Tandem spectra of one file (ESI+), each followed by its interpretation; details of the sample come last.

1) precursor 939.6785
339.288 (3, C21H39O3+), 340.291 (1), 549.488 (6, C35H65O4+), 550.491 (7, C37H67K+•), 573.483 (1, C39H66K+), 575.496 (2, C39H68K+), 578.508 (1), 599.502 (1), 602.523 (1), 603.526 (1, C41H72K+), 604.531 (4, C41H73K+•), 616.497 (4, C41H69KO+•), 617.517 (2, C39H69O5+), 618.526 (1), 624.501 (3, C43H69K+•), 625.513 (9), 626.521 (16, C43H71K+•), 627.531 (10, C43H72K+), 628.535 (23, C43H73K+•), 635.399 (1), 640.493 (1), 652.543 (2), 659.407 (2, C40H60KO5+), 685.420 (2, C42H62KO5+), 899.682 (2), 922.626 (2), 922.751 (14), 939.668 (100)
Annotation: Best ion formula, uncertain: C59H96KO6+. RT = 10.0 min

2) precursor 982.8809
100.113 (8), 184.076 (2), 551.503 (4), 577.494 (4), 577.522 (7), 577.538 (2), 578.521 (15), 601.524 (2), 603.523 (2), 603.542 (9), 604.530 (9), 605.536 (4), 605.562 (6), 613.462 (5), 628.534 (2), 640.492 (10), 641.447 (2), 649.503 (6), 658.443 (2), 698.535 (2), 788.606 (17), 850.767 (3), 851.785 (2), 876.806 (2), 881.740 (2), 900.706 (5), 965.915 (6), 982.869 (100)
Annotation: Best ion formula, uncertain: C63H116NO6+. RT = 10.6 min

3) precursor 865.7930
59.064 (4), 239.240 (3), 265.254 (2, C18H33O+), 313.276 (2, C19H37O3+), 339.288 (2, C21H39O3+), 549.492 (5, C35H65O4+), 550.497 (1), 551.502 (15, C35H67O4+), 564.509 (2), 565.512 (5), 566.508 (4), 568.515 (2), 575.675 (3), 577.517 (22), 578.519 (3), 579.093 (2), 579.531 (5), 580.518 (2), 581.527 (1, C35H69N2O4+), 583.529 (1, C36H71O5+), 591.522 (3, C37H69NO4+•), 592.526 (3), 593.544 (1), 605.537 (1), 605.558 (1, C38H73N2O3+), 606.540 (1), 850.799 (2), 865.794 (100, precursor)
Annotation: Best ion formula, uncertain: C53H105N2O6+. This ion alone may not settle the call. RT = 10.6 min

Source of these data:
Organism or sample type: Homo sapiens
Sample metadata: clinical group: no significant arthralgia, stayed on therapy; treatment: before aromatase inhibitor therapy; time: baseline; method: positive mode; material: serum
Dataset: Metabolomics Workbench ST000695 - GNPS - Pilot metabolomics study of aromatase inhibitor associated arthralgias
